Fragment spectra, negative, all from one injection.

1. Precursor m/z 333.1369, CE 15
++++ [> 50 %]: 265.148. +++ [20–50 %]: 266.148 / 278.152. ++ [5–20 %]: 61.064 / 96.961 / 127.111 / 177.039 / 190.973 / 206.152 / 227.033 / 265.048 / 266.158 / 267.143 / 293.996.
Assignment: Ion formula probably C13H26NaO6S-. This ion alone may not settle the call. The spectrum may be mixed. Observed at 628 s.
Peaks:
265.148 = C12H25O4S- (loss of CHNaO2)
96.961 = HO4S-

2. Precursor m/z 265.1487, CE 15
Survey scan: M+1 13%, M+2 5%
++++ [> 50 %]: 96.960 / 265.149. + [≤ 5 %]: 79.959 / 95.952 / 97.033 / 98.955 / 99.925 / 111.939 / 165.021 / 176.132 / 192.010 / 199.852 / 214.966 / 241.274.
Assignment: C12H25O4S-; most likely C12H26O4S as [M-H]-. No structure assigned. A better scan would help confirm this. Observed at 623 s.
Peaks:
265.149 = C12H25O4S- precursor
96.960 = HO4S-
Chance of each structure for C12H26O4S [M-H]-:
Dodecyl sulfate, CCCCCCCCCCCCOS(=O)(=O)O, p=0.21
2-butyloctyl hydrogen sulfate, CCCCCCC(CCCC)COS(=O)(=O)O, p=0.04
7-methylundecyl hydrogen sulfate, CCCCC(C)CCCCCCOS(=O)(=O)O, p=0.04
not listed, p=0.71

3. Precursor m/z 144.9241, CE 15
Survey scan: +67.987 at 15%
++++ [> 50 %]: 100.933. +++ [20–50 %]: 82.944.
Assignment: Likely inorganic or metal-containing ion. A better scan would help confirm this. Observed at 681 s.

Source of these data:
Mass spectrometer: Waters SYNAPT G2-S
